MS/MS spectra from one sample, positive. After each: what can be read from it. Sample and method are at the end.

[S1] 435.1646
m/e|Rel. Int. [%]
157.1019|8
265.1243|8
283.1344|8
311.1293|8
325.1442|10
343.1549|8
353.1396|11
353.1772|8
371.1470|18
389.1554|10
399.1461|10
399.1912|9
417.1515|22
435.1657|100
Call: Ion formula probably C22H27O9+. RT 5.5 min.
Peaks: m/z 435.1657 C22H27O9+ precursor; m/z 353.1396 C21H21O5+ (CH6O4 lost); m/z 343.1549 C20H23O5+ (C2H4O4 lost); m/z 325.1442 C20H21O4+; m/z 157.1019 C12H13+

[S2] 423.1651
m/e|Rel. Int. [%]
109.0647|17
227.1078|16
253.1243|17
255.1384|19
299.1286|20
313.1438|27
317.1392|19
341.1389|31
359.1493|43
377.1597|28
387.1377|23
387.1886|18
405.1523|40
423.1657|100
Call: Ion C21H27O9+, likely [M+H]+ of C21H26O9; structure open. Likely class: Prenol lipids. RT 5.5 min.
Peaks: m/z 423.1657 C21H27O9+ precursor; m/z 377.1597 C20H25O7+ (CH2O2 lost); m/z 359.1493 C20H23O6+ (CH2O2 + H2O lost); m/z 341.1389 C20H21O5+ (CH6O4 lost); m/z 317.1392 C18H21O5+; m/z 313.1438 C19H21O4+; m/z 299.1286 C18H19O4+; m/z 255.1384 C17H19O2+; m/z 227.1078 C15H15O2+; m/z 109.0647 C7H9O+

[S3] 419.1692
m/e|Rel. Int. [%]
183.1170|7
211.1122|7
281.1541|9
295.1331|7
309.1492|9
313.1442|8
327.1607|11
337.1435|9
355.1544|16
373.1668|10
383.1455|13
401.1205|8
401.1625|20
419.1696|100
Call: Ion formula C22H27O8+; adduct and structure open. RT 5.6 min.
Peaks: m/z 419.1696 C22H27O8+ precursor; m/z 355.1544 C21H23O5+ (CH2O2 + H2O lost); m/z 337.1435 C21H21O4+ (CH6O4 lost); m/z 313.1442 C19H21O4+; m/z 309.1492 C20H21O3+; m/z 295.1331 C19H19O3+; m/z 281.1541 C19H21O2+; m/z 211.1122 C15H15O+; m/z 183.1170 C14H15+

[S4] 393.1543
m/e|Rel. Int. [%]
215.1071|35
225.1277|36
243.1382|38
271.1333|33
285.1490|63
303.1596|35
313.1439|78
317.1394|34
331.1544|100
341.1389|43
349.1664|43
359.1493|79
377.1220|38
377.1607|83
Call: Ion formula probably C20H25O8+. RT 5.6 min.
Peaks: m/z 331.1544 C19H23O5+ (CH2O3 lost); m/z 317.1394 C18H21O5+ (C2H4O3 lost); m/z 313.1439 C19H21O4+ (CH4O4 lost); m/z 303.1596 C18H23O4+ (C2H2O4 lost); m/z 285.1490 C18H21O3+; m/z 271.1333 C17H19O3+; m/z 243.1382 C16H19O2+; m/z 225.1277 C16H17O+; m/z 215.1071 C14H15O2+

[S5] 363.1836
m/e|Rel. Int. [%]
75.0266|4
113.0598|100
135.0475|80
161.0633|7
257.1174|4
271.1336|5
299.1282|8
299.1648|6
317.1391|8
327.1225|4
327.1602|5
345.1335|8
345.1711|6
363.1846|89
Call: Ranked ion formulas (unconfirmed): C17H31O6S+ (56% of fragment height). By mass alone: 113.0598 C6H9O2+. RT 5.6 min.

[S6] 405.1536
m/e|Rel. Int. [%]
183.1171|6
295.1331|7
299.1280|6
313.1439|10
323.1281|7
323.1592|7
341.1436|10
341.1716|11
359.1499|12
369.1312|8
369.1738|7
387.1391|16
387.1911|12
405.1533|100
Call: Probably not a sample metabolite as such: calcium adduct ion, CaC15H29N2O8+. RT 5.6 min.

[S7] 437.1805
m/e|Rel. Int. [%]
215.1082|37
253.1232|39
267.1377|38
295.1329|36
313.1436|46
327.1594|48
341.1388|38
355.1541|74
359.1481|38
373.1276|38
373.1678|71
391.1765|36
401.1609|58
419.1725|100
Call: Ion C22H29O9+, likely [M+H]+ of C22H28O9; structure open. RT 5.6 min.
Peaks: m/z 401.1609 C22H25O7+ (2 H2O lost); m/z 391.1765 C21H27O7+ (CH2O2 lost); m/z 373.1276 C20H21O7+ (C2H8O2 lost); m/z 359.1481 C20H23O6+ (C2H6O3 lost); m/z 355.1541 C21H23O5+ (CH6O4 lost); m/z 341.1388 C20H21O5+ (C2H8O4 lost); m/z 327.1594 C20H23O4+; m/z 313.1436 C19H21O4+; m/z 295.1329 C19H19O3+; m/z 267.1377 C18H19O2+; m/z 253.1232 C17H17O2+

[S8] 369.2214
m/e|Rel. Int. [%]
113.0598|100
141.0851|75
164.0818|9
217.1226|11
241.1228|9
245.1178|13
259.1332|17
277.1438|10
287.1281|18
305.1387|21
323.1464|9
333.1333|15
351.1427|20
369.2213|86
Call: By mass alone: 113.0598 C6H9O2+. RT 5.6 min.

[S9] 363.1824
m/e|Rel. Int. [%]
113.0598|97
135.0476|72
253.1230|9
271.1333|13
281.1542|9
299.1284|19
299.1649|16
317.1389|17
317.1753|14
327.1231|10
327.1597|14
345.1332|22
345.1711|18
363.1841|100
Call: Losses from the precursor: H2O to 345.1711. By mass alone: 113.0598 C6H9O2+. RT 5.6 min.

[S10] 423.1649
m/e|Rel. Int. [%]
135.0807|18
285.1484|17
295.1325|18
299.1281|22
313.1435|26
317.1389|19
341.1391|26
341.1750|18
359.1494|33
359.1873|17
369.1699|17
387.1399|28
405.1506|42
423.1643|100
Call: Ion C21H27O9+, likely [M+H]+ of C21H26O9; structure open. RT 5.6 min.
Peaks: m/z 423.1643 C21H27O9+ precursor; m/z 359.1494 C20H23O6+ (CH2O2 + H2O lost); m/z 341.1391 C20H21O5+ (CH6O4 lost); m/z 317.1389 C18H21O5+; m/z 313.1435 C19H21O4+; m/z 299.1281 C18H19O4+; m/z 295.1325 C19H19O3+; m/z 285.1484 C18H21O3+; m/z 135.0807 C9H11O+

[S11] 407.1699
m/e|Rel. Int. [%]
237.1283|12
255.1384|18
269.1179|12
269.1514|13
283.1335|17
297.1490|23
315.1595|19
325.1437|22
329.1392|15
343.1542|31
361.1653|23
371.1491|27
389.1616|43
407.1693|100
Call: Ion C21H27O8+, likely [M+H]+ of C21H26O8; structure open. RT 5.7 min.
Peaks: m/z 407.1693 C21H27O8+ precursor; m/z 371.1491 C21H23O6+ (2 H2O lost); m/z 361.1653 C20H25O6+ (CH2O2 lost); m/z 343.1542 C20H23O5+ (CH2O2 + H2O lost); m/z 329.1392 C19H21O5+ (C2H6O3 lost); m/z 325.1437 C20H21O4+ (CH6O4 lost); m/z 315.1595 C19H23O4+ (C2H4O4 lost); m/z 297.1490 C19H21O3+; m/z 283.1335 C18H19O3+; m/z 269.1179 C17H17O3+; m/z 255.1384 C17H19O2+; m/z 237.1283 C17H17O+

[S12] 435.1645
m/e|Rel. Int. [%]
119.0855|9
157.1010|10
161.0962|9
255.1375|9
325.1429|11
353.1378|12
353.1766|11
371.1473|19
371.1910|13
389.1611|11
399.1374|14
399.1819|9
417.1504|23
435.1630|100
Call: Ion formula probably C22H27O9+. A better scan would help confirm this. RT 5.7 min.
Peaks: m/z 435.1630 C22H27O9+ precursor; m/z 389.1611 C21H25O7+ (CH2O2 lost); m/z 353.1378 C21H21O5+ (CH6O4 lost); m/z 325.1429 C20H21O4+; m/z 255.1375 C17H19O2+; m/z 161.0962 C11H13O+; m/z 157.1010 C12H13+; m/z 119.0855 C9H11+

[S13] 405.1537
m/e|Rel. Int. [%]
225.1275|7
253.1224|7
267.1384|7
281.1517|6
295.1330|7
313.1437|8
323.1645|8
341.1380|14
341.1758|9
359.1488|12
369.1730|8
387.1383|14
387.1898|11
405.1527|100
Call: Probably not a sample metabolite as such: calcium adduct ion, CaC15H29N2O8+. RT 5.7 min.

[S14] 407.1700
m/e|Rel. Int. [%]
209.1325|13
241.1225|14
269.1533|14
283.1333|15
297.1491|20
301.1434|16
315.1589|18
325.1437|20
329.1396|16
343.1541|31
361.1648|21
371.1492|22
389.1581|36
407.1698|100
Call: Ion C21H27O8+, likely [M+H]+ of C21H26O8; structure open. RT 5.8 min.
Peaks: m/z 407.1698 C21H27O8+ precursor; m/z 371.1492 C21H23O6+ (2 H2O lost); m/z 361.1648 C20H25O6+ (CH2O2 lost); m/z 343.1541 C20H23O5+ (CH2O2 + H2O lost); m/z 329.1396 C19H21O5+ (C2H6O3 lost); m/z 325.1437 C20H21O4+ (CH6O4 lost); m/z 315.1589 C19H23O4+ (C2H4O4 lost); m/z 301.1434 C18H21O4+; m/z 297.1491 C19H21O3+; m/z 283.1333 C18H19O3+; m/z 269.1533 C18H21O2+; m/z 241.1225 C16H17O2+; m/z 209.1325 C16H17+

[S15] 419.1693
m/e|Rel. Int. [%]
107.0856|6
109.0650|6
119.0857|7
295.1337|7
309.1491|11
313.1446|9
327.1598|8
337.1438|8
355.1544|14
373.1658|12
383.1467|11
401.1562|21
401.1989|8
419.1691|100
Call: Ion formula C22H27O8+; adduct and structure open. RT 5.8 min.
Peaks: m/z 419.1691 C22H27O8+ precursor; m/z 373.1658 C21H25O6+ (CH2O2 lost); m/z 355.1544 C21H23O5+ (CH2O2 + H2O lost); m/z 337.1438 C21H21O4+ (CH6O4 lost); m/z 327.1598 C20H23O4+ (C2H4O4 lost); m/z 313.1446 C19H21O4+; m/z 309.1491 C20H21O3+; m/z 295.1337 C19H19O3+; m/z 119.0857 C9H11+; m/z 109.0650 C7H9O+; m/z 107.0856 C8H11+

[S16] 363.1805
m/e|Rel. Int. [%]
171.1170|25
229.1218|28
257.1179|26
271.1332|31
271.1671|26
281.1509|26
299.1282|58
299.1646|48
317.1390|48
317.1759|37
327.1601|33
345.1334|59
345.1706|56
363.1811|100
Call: Ion C20H27O6+, likely [M+H]+ of C20H26O6; structure open. RT 5.8 min.
Peaks: m/z 363.1811 C20H27O6+ precursor; m/z 345.1706 C20H25O5+ (H2O lost); m/z 327.1601 C20H23O4+ (2 H2O lost); m/z 317.1759 C19H25O4+ (CH2O2 lost); m/z 317.1390 C18H21O5+ (C2H6O lost); m/z 299.1646 C19H23O3+ (CH2O2 + H2O lost); m/z 299.1282 C18H19O4+ (C2H8O2 lost); m/z 271.1332 C17H19O3+ (C3H8O3 lost); m/z 257.1179 C16H17O3+; m/z 229.1218 C15H17O2+; m/z 171.1170 C13H15+

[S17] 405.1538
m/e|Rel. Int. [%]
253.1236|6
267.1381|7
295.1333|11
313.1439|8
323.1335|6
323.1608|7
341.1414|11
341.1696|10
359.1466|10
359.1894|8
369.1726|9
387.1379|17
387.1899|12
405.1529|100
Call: Ion formula C21H25O8+; adduct and structure open. A better scan would help confirm this. RT 5.8 min.
Peaks: m/z 405.1529 C21H25O8+ precursor; m/z 313.1439 C19H21O4+ (C2H4O4 lost); m/z 295.1333 C19H19O3+; m/z 267.1381 C18H19O2+

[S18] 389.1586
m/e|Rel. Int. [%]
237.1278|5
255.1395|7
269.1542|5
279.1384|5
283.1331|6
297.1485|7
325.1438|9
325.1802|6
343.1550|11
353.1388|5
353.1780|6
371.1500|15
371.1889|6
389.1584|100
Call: Ion formula probably C21H25O7+. This ion alone may not settle the call. RT 5.8 min.
Peaks: m/z 389.1584 C21H25O7+ precursor; m/z 371.1500 C21H23O6+ (H2O lost); m/z 353.1388 C21H21O5+ (2 H2O lost); m/z 343.1550 C20H23O5+ (CH2O2 lost); m/z 325.1438 C20H21O4+ (CH2O2 + H2O lost); m/z 297.1485 C19H21O3+ (C2H4O4 lost); m/z 283.1331 C18H19O3+; m/z 279.1384 C19H19O2+; m/z 269.1542 C18H21O2+; m/z 237.1278 C17H17O+

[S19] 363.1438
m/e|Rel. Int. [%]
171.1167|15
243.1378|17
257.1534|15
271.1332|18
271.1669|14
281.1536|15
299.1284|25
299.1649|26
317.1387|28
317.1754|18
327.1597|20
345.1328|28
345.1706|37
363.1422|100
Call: Ion C19H23O7+, likely [M+H]+ of C19H22O7; structure open. RT 5.8 min.
Peaks: m/z 363.1422 C19H23O7+ precursor; m/z 345.1328 C19H21O6+ (H2O lost); m/z 317.1387 C18H21O5+ (CH2O2 lost); m/z 299.1284 C18H19O4+ (CH2O2 + H2O lost); m/z 271.1332 C17H19O3+ (C2H4O4 lost); m/z 257.1534 C17H21O2+; m/z 243.1378 C16H19O2+; m/z 171.1167 C13H15+

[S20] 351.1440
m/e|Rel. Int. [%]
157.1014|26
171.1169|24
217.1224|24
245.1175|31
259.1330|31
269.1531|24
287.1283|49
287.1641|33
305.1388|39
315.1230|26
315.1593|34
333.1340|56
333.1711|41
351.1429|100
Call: Ion C18H23O7+, likely [M+H]+ of C18H22O7; structure open. RT 5.9 min.
Peaks: m/z 351.1429 C18H23O7+ precursor; m/z 333.1340 C18H21O6+ (H2O lost); m/z 315.1230 C18H19O5+ (2 H2O lost); m/z 305.1388 C17H21O5+ (CH2O2 lost); m/z 287.1283 C17H19O4+ (CH2O2 + H2O lost); m/z 259.1330 C16H19O3+ (C2H4O4 lost); m/z 245.1175 C15H17O3+; m/z 217.1224 C14H17O2+; m/z 171.1169 C13H15+; m/z 157.1014 C12H13+

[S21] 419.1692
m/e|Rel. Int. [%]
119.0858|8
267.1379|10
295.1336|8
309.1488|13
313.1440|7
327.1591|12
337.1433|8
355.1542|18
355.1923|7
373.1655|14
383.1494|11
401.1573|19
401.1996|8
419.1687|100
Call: Ion formula C22H27O8+; adduct and structure open. RT 5.9 min.
Peaks: m/z 419.1687 C22H27O8+ precursor; m/z 383.1494 C22H23O6+ (2 H2O lost); m/z 373.1655 C21H25O6+ (CH2O2 lost); m/z 355.1542 C21H23O5+ (CH2O2 + H2O lost); m/z 337.1433 C21H21O4+ (CH6O4 lost); m/z 327.1591 C20H23O4+ (C2H4O4 lost); m/z 313.1440 C19H21O4+; m/z 309.1488 C20H21O3+; m/z 295.1336 C19H19O3+; m/z 267.1379 C18H19O2+; m/z 119.0858 C9H11+

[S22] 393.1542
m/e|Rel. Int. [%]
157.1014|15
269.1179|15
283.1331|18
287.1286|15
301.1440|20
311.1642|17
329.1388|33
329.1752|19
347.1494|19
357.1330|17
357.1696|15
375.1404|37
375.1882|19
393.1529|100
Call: Ion C20H25O8+, likely [M+H]+ of C20H24O8; structure open. RT 5.9 min.
Peaks: m/z 393.1529 C20H25O8+ precursor; m/z 357.1330 C20H21O6+ (2 H2O lost); m/z 347.1494 C19H23O6+ (CH2O2 lost); m/z 329.1388 C19H21O5+ (CH2O2 + H2O lost); m/z 301.1440 C18H21O4+ (C2H4O4 lost); m/z 287.1286 C17H19O4+; m/z 283.1331 C18H19O3+; m/z 269.1179 C17H17O3+; m/z 157.1014 C12H13+

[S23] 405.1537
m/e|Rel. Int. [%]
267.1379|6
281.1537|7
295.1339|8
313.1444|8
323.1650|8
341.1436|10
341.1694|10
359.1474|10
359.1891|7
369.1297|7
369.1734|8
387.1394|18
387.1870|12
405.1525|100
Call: Probably not a sample metabolite as such: calcium adduct ion, CaC15H29N2O8+. RT 5.9 min.

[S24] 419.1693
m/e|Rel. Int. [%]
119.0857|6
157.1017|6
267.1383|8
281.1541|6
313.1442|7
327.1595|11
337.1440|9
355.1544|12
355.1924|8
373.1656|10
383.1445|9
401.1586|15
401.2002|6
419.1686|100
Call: Ion formula probably C22H27O8+. RT 6.0 min.
Peaks: m/z 419.1686 C22H27O8+ precursor; m/z 401.1586 C22H25O7+ (H2O lost); m/z 373.1656 C21H25O6+ (CH2O2 lost); m/z 355.1544 C21H23O5+ (CH2O2 + H2O lost); m/z 337.1440 C21H21O4+ (CH6O4 lost); m/z 327.1595 C20H23O4+ (C2H4O4 lost); m/z 313.1442 C19H21O4+; m/z 281.1541 C19H21O2+; m/z 267.1383 C18H19O2+; m/z 157.1017 C12H13+; m/z 119.0857 C9H11+

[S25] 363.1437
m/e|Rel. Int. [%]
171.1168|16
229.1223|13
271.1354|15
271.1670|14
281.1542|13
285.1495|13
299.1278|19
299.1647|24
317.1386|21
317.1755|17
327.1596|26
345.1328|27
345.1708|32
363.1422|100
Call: Ion C19H23O7+, likely [M+H]+ of C19H22O7; structure open. RT 6.0 min.
Peaks: m/z 363.1422 C19H23O7+ precursor; m/z 345.1328 C19H21O6+ (H2O lost); m/z 317.1386 C18H21O5+ (CH2O2 lost); m/z 299.1278 C18H19O4+ (CH2O2 + H2O lost); m/z 285.1495 C18H21O3+ (CH2O4 lost); m/z 229.1223 C15H17O2+; m/z 171.1168 C13H15+

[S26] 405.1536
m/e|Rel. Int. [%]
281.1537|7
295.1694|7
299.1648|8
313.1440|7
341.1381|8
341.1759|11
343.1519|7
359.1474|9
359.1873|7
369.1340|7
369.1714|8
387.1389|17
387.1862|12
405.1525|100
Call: Ion formula probably C21H25O8+. A better scan would help confirm this. RT 6.0 min.
Peaks: m/z 405.1525 C21H25O8+ precursor; m/z 369.1340 C21H21O6+ (2 H2O lost); m/z 341.1381 C20H21O5+ (CH2O2 + H2O lost); m/z 313.1440 C19H21O4+ (C2H4O4 lost); m/z 299.1648 C19H23O3+; m/z 281.1537 C19H21O2+

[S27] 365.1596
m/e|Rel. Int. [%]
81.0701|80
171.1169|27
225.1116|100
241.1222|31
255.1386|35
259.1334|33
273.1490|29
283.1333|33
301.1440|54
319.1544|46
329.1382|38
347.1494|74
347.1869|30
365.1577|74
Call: Ion C19H25O7+, likely [M+H]+ of C19H24O7; structure open. RT 6.0 min.
Peaks: m/z 365.1577 C19H25O7+ precursor; m/z 347.1494 C19H23O6+ (H2O lost); m/z 329.1382 C19H21O5+ (2 H2O lost); m/z 319.1544 C18H23O5+ (CH2O2 lost); m/z 301.1440 C18H21O4+ (CH2O2 + H2O lost); m/z 283.1333 C18H19O3+ (CH6O4 lost); m/z 273.1490 C17H21O3+ (C2H4O4 lost); m/z 259.1334 C16H19O3+; m/z 255.1386 C17H19O2+; m/z 241.1222 C16H17O2+; m/z 225.1116 C12H17O4+; m/z 171.1169 C13H15+; m/z 81.0701 C6H9+

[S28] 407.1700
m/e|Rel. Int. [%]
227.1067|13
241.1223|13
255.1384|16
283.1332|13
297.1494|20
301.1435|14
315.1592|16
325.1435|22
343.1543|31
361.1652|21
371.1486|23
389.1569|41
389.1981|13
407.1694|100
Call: Ion C21H27O8+, likely [M+H]+ of C21H26O8; structure open. RT 6.1 min.
Peaks: m/z 407.1694 C21H27O8+ precursor; m/z 371.1486 C21H23O6+ (2 H2O lost); m/z 361.1652 C20H25O6+ (CH2O2 lost); m/z 343.1543 C20H23O5+ (CH2O2 + H2O lost); m/z 325.1435 C20H21O4+ (CH6O4 lost); m/z 315.1592 C19H23O4+ (C2H4O4 lost); m/z 301.1435 C18H21O4+; m/z 297.1494 C19H21O3+; m/z 283.1332 C18H19O3+; m/z 255.1384 C17H19O2+; m/z 241.1223 C16H17O2+; m/z 227.1067 C15H15O2+

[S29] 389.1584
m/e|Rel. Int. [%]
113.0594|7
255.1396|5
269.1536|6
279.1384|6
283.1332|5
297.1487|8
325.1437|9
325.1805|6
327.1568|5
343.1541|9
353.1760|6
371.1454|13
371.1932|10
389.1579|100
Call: Ion formula probably C21H25O7+. A better scan would help confirm this. RT 6.1 min.
Peaks: m/z 389.1579 C21H25O7+ precursor; m/z 343.1541 C20H23O5+ (CH2O2 lost); m/z 325.1437 C20H21O4+ (CH2O2 + H2O lost); m/z 297.1487 C19H21O3+ (C2H4O4 lost); m/z 283.1332 C18H19O3+; m/z 279.1384 C19H19O2+; m/z 269.1536 C18H21O2+; m/z 113.0594 C6H9O2+

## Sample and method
Source given for the study: environmental samples
Instrument: Q Exactive
Preparation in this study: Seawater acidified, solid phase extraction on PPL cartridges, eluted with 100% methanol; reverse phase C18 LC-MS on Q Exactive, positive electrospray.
Extract: solid phase extraction (PPL), methanol
Material: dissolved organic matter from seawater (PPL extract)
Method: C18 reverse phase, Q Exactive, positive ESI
Study: Lab ETNP 2017 and 2018
